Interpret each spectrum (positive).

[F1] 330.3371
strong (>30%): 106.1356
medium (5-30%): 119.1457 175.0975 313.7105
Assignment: Composition C20H44NO2+; not identified further. Much of the strong signal is not assigned to this ion. Elutes at 28.4 min.

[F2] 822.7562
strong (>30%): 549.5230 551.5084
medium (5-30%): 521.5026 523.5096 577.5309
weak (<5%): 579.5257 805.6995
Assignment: Best ion formula, uncertain: C51H100NO6+. A better scan would help confirm this. Elutes at 27.9 min.

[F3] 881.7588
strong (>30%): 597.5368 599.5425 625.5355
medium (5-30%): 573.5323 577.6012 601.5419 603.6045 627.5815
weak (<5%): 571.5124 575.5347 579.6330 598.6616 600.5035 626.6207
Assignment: Composition C55H102NaO6+; not identified further. A better scan would help confirm this. Elutes at 28.4 min.

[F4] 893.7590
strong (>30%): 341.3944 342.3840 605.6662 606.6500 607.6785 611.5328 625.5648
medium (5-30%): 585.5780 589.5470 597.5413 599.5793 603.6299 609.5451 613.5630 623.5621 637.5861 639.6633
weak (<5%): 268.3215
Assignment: Best ion formula, uncertain: C56H102NaO6+. A better scan would help confirm this. Elutes at 28.1 min.

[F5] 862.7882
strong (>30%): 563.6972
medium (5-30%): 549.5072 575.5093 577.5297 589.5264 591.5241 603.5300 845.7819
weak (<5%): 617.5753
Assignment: Best ion formula, uncertain: C54H104NO6+. Elutes at 28.0 min.

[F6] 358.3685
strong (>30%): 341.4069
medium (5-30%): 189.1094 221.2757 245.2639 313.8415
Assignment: Best ion formula, uncertain: C22H48NO2+. Elutes at 28.3 min.

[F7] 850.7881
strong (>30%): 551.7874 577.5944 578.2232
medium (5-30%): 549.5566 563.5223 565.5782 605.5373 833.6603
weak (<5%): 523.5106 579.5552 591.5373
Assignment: Best ion formula, uncertain: C53H104NO6+. Elutes at 28.2 min.

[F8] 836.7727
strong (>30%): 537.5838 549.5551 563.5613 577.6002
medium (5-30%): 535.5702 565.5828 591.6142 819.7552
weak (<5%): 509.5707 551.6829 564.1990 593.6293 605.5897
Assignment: Best ion formula, uncertain: C52H102NO6+. A better scan would help confirm this. Elutes at 27.9 min.

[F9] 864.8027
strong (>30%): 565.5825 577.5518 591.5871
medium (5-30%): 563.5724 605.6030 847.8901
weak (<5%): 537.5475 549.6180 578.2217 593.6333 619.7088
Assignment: Best ion formula, uncertain: C54H106NO6+. A better scan would help confirm this. Elutes at 28.4 min.

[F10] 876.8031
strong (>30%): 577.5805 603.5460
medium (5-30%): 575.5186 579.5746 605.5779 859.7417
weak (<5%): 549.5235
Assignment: Best ion formula, uncertain: C55H106NO6+. Estimated probability 0.68. Elutes at 28.3 min.
Annotated peaks: m/z 579.5746 C38H75O3+

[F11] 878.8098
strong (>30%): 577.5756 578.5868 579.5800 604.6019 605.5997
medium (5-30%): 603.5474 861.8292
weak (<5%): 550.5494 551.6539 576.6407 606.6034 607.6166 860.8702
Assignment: Composition C55H106NO6+; not identified further. What was isolated is the M+2 isotope of that ion. Elutes at 28.2 min.

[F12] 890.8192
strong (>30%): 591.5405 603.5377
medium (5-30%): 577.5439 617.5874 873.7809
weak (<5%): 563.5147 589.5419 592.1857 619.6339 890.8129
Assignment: Best ion formula, uncertain: C56H108NO6+. Elutes at 28.4 min.

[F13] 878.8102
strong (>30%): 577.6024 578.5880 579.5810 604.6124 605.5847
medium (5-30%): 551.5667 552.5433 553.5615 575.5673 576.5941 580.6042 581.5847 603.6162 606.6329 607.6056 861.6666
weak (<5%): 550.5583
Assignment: Best ion formula, uncertain: C55H106NO6+. What was isolated is the M+2 isotope of that ion. Elutes at 28.4 min.

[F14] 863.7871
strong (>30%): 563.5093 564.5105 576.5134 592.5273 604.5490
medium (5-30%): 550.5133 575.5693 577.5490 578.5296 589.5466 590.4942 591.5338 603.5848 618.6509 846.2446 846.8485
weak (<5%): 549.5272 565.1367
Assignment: Best ion formula, uncertain: C54H104NO6+. What was isolated is the M+1 isotope of that ion. Elutes at 27.9 min.

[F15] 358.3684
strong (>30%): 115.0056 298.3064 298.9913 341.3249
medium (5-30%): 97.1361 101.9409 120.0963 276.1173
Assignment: Best ion formula, uncertain: C22H48NO2+. Much of the strong signal is not assigned to this ion. Elutes at 27.9 min.

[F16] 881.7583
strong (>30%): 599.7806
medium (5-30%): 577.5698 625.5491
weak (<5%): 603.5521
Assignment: Composition C55H102NaO6+; not identified further. A better scan would help confirm this. Much of the strong signal is not assigned to this ion. Elutes at 28.2 min.

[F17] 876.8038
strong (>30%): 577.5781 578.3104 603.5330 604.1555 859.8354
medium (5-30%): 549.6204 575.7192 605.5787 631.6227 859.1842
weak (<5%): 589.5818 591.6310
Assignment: Composition C55H106NO6+; not identified further. Elutes at 28.2 min.

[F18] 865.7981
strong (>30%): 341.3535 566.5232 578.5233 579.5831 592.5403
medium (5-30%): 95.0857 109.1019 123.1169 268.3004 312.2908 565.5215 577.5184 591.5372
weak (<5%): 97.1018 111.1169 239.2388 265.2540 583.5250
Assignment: Best ion formula, uncertain: C53H105N2O6+. A better scan would help confirm this. Estimated probability 0.77. Elutes at 28.3 min.
Annotated peaks: m/z 95.0857 C7H11+; m/z 109.1019 C8H13+; m/z 123.1169 C9H15+; m/z 268.3004 C18H38N+; m/z 312.2908 C19H38NO2+; m/z 341.3535 C21H45N2O+; m/z 565.5215 C36H69O4+; m/z 577.5184 C32H69N2O6+; m/z 579.5831 C37H75N2O2+; m/z 591.5372 C38H71O4+

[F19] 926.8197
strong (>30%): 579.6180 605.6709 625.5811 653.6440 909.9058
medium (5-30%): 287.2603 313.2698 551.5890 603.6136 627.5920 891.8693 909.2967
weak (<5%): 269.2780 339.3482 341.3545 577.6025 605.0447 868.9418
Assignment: Best ion formula, uncertain: C59H108NO6+. Elutes at 28.1 min.

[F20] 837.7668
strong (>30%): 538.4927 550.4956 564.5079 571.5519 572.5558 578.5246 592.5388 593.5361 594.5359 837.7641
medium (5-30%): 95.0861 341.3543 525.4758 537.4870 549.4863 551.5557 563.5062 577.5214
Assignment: Best ion formula, uncertain: C51H101N2O6+. This ion alone may not settle the call. Elutes at 27.9 min.

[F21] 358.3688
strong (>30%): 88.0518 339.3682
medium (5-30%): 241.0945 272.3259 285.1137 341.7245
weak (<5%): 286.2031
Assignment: Best ion formula, uncertain: C22H48NO2+. Much of the strong signal is not assigned to this ion. Elutes at 28.2 min.

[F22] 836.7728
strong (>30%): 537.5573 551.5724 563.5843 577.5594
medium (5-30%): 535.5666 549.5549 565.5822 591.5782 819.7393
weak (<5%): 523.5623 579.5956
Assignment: Best ion formula, uncertain: C52H102NO6+. A better scan would help confirm this. Elutes at 28.1 min.

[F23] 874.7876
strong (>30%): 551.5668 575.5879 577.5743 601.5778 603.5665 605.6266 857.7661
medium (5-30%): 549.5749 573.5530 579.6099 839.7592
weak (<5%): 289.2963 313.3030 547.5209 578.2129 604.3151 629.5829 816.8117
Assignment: Best ion formula, uncertain: C55H104NO6+. Elutes at 28.1 min.

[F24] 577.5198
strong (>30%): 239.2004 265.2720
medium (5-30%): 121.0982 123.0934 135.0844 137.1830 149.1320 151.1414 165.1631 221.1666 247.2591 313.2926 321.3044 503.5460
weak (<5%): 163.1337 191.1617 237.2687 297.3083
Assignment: Composition C37H69O4+; not identified further. A better scan would help confirm this. Much of the strong signal is not assigned to this ion. Elutes at 28.3 min.

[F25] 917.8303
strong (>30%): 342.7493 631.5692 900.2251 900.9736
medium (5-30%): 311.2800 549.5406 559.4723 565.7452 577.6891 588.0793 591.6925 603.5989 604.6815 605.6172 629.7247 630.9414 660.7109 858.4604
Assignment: Best ion formula, uncertain: C57H109N2O6+. This ion alone may not settle the call. Elutes at 28.2 min.

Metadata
Species: Homo sapiens
Mass spectrometer: LTQ Orbitrap Velos
Material: cells
Time: 48 h
Treatment: viral protein orf9c plasmid
Strain: HEK293T
Dataset: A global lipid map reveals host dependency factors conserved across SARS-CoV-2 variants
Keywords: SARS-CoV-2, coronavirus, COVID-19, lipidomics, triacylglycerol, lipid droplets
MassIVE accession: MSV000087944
